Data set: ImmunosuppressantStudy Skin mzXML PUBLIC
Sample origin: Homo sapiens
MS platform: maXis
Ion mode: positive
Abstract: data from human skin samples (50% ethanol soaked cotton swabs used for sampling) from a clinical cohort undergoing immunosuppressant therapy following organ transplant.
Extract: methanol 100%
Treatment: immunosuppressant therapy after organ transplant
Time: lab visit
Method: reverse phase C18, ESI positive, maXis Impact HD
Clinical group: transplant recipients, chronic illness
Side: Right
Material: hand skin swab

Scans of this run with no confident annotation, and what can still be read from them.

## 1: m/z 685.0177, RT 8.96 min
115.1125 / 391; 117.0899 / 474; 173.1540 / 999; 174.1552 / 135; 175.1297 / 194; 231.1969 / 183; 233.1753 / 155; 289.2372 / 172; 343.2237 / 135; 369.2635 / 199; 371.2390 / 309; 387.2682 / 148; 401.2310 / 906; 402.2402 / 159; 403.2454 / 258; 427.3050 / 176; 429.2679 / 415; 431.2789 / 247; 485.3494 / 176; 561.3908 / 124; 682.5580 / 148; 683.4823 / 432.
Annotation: Low-mass fragments fit 115.1125 C7H15O+.

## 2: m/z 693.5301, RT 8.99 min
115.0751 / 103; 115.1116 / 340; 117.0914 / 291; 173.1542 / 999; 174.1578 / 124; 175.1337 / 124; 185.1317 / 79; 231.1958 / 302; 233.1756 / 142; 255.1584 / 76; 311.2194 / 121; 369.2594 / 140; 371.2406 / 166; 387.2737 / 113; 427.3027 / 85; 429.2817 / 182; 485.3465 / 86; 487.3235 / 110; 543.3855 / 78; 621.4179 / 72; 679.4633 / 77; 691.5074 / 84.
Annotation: Low-mass fragments fit 173.1542 C10H21O2+, 117.0914 C6H13O2+.

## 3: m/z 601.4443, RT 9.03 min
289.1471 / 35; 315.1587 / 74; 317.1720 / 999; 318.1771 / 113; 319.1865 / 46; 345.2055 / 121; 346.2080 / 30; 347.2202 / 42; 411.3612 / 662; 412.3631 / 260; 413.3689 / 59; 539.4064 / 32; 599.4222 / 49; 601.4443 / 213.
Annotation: Ion formula probably C37H61O6+. This scan alone may not settle the call.

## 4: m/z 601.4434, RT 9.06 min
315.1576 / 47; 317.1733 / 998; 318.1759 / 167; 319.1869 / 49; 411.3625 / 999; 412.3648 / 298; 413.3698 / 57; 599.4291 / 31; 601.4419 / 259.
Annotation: Ion formula probably C37H61O6+. This scan alone may not settle the call.
Assigned peaks: m/z 315.1576 C19H23O4+; m/z 317.1733 C19H25O4+; m/z 411.3625 C29H47O+; m/z 601.4419 C37H61O6+ precursor

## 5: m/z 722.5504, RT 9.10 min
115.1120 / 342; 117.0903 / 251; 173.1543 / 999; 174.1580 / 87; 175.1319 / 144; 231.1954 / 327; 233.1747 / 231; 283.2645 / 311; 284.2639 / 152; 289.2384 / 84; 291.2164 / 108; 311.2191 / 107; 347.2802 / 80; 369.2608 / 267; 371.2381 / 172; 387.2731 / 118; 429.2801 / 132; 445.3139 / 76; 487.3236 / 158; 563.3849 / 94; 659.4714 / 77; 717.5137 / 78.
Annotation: Low-mass fragments fit 173.1543 C10H21O2+. Candidate ion formulas, none certain: C37H76N3O10+ (score 0.09, explains 85%).

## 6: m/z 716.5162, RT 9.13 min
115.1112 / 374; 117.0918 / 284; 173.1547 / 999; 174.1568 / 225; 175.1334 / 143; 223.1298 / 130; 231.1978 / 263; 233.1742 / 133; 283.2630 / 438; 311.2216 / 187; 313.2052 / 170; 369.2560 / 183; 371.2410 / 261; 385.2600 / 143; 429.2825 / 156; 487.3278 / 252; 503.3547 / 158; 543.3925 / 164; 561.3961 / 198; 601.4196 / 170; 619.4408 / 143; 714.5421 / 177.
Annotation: Low-mass fragments fit 173.1547 C10H21O2+, 117.0918 C6H13O2+.

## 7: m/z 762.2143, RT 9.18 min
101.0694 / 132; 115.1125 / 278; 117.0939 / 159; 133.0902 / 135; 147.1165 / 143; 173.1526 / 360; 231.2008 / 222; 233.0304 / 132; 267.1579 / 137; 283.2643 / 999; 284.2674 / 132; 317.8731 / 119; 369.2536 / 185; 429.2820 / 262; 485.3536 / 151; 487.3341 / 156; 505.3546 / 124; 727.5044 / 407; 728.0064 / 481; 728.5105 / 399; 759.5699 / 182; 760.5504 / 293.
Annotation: Low-mass fragments fit 147.1165 C11H15+, 115.1125 C7H15O+.

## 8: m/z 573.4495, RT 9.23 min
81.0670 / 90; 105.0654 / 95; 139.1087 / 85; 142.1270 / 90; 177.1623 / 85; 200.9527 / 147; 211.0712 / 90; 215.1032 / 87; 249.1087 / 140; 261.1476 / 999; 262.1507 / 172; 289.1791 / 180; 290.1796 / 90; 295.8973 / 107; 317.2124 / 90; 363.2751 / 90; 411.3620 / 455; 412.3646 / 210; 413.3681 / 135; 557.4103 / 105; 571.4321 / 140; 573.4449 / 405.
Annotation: Ion formula probably C36H61O5+. This scan alone may not settle the call.
Assigned peaks: m/z 261.1476 C16H21O3+; m/z 289.1791 C18H25O3+; m/z 317.2124 C20H29O3+; m/z 411.3620 C29H47O+; m/z 573.4449 C36H61O5+ precursor

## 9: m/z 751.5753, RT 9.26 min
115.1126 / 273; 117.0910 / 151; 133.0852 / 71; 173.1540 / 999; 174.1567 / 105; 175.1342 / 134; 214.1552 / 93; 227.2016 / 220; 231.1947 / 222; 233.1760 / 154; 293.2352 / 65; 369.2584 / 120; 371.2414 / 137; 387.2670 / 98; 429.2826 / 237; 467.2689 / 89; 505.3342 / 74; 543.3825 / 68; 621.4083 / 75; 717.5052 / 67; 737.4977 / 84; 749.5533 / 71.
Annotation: Low-mass fragments fit 115.1126 C7H15O+. Candidate ion formulas, none certain: C44H79O9+ (score 0.12, explains 76%).

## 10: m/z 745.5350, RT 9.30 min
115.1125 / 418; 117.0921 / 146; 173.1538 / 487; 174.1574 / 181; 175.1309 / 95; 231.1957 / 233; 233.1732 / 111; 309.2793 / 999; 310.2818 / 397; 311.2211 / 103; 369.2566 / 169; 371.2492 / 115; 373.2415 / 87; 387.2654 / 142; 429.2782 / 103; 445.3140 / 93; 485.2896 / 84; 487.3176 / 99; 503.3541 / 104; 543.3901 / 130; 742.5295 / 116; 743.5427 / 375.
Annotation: Low-mass fragments fit 117.0921 C6H13O2+, 115.1125 C7H15O+.

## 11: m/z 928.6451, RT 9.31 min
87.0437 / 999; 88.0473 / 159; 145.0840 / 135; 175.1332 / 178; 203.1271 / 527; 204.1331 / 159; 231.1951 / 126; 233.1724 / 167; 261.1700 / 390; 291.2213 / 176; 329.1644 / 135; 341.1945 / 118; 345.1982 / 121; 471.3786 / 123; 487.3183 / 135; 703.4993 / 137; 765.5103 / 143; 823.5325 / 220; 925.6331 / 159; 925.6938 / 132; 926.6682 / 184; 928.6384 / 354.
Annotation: Low-mass fragments fit 87.0437 C4H7O2+.

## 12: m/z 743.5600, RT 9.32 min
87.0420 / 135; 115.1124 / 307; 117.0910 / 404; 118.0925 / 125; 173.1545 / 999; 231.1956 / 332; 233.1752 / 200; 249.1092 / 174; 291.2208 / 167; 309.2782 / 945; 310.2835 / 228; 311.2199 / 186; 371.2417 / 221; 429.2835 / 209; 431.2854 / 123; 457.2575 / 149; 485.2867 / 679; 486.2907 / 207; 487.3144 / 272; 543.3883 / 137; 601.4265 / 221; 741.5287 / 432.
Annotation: Low-mass fragments fit 173.1545 C10H21O2+, 115.1124 C7H15O+.

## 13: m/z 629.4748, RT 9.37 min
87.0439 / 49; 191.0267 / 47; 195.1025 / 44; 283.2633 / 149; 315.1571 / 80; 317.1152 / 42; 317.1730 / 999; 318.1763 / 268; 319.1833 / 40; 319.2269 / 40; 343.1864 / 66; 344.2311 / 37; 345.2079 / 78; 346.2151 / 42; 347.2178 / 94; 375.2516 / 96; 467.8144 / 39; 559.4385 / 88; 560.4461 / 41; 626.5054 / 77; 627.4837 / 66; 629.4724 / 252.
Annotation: Likely formula C37H66O6 ([M+Na]+, ion C37H66NaO6+). Another ion of the same compound would help confirm this.
Assigned peaks: m/z 87.0439 C4H7O2+; m/z 195.1025 C11H15O3+; m/z 283.2633 C18H35O2+; m/z 315.1571 C17H24NaO4+; m/z 343.1864 C19H28NaO4+; m/z 345.2079 C21H29O4+; m/z 347.2178 C19H32NaO4+; m/z 559.4385 C35H59O5+ (loss of C2H7NaO); m/z 629.4724 C37H66NaO6+ precursor

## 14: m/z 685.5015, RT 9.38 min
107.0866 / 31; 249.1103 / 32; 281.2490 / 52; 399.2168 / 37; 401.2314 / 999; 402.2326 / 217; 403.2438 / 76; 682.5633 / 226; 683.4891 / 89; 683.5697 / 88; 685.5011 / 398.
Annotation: Ion formula probably C40H70NaO7+.
Assigned peaks: m/z 281.2490 C18H33O2+; m/z 401.2314 C22H34NaO5+; m/z 403.2438 C22H36NaO5+; m/z 685.5011 C40H70NaO7+ precursor

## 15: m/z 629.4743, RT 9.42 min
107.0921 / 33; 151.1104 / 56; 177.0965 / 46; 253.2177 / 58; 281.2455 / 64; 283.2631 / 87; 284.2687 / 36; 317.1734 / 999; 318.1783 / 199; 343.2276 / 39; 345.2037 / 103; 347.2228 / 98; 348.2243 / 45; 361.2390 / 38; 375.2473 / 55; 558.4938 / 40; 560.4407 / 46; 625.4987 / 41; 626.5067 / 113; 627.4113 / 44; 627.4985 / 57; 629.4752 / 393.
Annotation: Ion formula probably C37H66NaO6+. Another ion of the same compound would help confirm this.
Assigned peaks: m/z 151.1104 C8H16NaO+; m/z 253.2177 C16H29O2+; m/z 281.2455 C16H34NaO2+; m/z 283.2631 C18H35O2+; m/z 345.2037 C19H30NaO4+; m/z 347.2228 C21H31O4+; m/z 629.4752 C37H66NaO6+ precursor

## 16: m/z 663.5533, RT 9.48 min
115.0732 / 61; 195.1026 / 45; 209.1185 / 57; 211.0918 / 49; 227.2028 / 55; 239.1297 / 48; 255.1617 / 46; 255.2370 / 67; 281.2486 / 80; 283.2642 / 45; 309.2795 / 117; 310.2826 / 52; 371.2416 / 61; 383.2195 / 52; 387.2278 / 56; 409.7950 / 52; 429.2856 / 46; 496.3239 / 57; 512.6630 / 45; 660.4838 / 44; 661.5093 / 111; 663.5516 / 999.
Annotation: Ion formula probably C41H75O6+. This scan alone may not settle the call.

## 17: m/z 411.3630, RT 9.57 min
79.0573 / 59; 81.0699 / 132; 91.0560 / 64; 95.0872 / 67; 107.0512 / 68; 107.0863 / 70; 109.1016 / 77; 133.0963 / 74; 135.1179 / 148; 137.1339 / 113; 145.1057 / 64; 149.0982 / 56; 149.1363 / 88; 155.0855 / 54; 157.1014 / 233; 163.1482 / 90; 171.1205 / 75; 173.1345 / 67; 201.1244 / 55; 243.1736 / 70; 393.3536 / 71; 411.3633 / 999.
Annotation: Ion formula C29H47O+; adduct and structure open.

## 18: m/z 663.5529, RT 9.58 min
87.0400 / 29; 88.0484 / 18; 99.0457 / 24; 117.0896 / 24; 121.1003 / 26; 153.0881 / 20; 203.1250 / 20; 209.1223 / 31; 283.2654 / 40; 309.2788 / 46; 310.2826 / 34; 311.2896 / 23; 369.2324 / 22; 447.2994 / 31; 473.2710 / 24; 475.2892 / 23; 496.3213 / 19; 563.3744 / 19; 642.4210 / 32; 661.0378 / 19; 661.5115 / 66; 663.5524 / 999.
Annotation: Ion formula probably C41H75O6+. This scan alone may not settle the call.

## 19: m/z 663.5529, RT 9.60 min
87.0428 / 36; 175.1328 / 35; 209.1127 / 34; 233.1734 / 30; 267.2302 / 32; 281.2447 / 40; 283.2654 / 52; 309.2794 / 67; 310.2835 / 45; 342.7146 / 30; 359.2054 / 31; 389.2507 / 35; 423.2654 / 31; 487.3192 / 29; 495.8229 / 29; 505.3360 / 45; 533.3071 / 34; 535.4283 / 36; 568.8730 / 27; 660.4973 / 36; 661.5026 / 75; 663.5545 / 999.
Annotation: Ion formula probably C41H75O6+. This scan alone may not settle the call.

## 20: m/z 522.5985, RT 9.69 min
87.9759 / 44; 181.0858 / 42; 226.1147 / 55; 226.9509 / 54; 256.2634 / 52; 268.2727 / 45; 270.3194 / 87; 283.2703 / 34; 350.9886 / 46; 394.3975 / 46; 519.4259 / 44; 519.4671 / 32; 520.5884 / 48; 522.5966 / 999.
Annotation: Ion formula C36H76N+; adduct and structure open. This scan alone may not settle the call.

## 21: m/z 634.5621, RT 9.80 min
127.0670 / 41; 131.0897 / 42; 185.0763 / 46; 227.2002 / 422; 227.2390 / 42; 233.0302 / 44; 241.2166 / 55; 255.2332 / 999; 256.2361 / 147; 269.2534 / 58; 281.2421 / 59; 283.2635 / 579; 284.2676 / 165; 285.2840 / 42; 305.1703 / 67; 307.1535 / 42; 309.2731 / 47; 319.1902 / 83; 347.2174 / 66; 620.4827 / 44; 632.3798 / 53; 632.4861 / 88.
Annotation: Candidate ion formulas, none certain: C36H76NO7+ (score 0.34, explains 44%).

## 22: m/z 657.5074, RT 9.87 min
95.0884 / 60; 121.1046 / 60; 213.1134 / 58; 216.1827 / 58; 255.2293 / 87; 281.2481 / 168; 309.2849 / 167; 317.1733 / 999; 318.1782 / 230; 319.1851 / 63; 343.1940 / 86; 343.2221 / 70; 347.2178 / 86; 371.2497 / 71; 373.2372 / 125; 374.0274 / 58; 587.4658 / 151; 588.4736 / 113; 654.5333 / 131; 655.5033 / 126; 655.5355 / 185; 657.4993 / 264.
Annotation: Ion formula probably C36H74KO7+. Another ion of the same compound would help confirm this.
Assigned peaks: m/z 213.1134 C11H17O4+; m/z 281.2481 C18H33O2+; m/z 373.2372 C18H38KO5+; m/z 657.4993 C36H74KO7+ precursor

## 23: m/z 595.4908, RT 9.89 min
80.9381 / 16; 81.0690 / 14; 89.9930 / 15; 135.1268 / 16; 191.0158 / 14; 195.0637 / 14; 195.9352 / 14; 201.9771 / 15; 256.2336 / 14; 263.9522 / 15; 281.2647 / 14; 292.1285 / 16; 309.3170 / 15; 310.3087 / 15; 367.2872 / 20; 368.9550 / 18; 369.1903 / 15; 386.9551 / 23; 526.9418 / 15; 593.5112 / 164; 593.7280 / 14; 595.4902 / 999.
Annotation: Ion formula probably C34H68NaO6+. Another ion of the same compound would help confirm this.
